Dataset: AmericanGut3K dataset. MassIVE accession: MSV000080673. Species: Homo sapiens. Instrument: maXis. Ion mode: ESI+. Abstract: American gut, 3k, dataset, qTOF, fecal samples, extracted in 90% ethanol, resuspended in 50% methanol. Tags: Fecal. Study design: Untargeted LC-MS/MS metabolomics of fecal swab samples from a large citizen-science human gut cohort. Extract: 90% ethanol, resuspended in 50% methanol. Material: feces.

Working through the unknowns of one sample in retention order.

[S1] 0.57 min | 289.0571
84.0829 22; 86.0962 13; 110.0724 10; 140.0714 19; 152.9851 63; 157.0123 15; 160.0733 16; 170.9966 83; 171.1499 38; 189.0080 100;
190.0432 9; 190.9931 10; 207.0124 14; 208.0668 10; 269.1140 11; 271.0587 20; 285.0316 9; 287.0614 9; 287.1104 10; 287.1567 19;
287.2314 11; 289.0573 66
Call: By mass alone: 86.0962 C5H12N+. Formula: undetermined. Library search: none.

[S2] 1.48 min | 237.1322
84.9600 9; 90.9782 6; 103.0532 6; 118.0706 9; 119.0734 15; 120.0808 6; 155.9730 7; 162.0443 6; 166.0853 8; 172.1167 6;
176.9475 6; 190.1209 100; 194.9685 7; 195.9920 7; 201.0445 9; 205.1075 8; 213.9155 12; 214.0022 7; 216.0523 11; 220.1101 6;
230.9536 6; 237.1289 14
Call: Formula: undetermined. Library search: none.

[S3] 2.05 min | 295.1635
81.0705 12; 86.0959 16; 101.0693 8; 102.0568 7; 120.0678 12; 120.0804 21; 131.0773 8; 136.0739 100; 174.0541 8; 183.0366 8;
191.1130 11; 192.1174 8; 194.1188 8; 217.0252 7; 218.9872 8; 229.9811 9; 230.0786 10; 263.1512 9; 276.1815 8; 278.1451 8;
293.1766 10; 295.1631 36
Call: Composition C15H23N2O4+; not identified further. This scan alone may not settle the call.
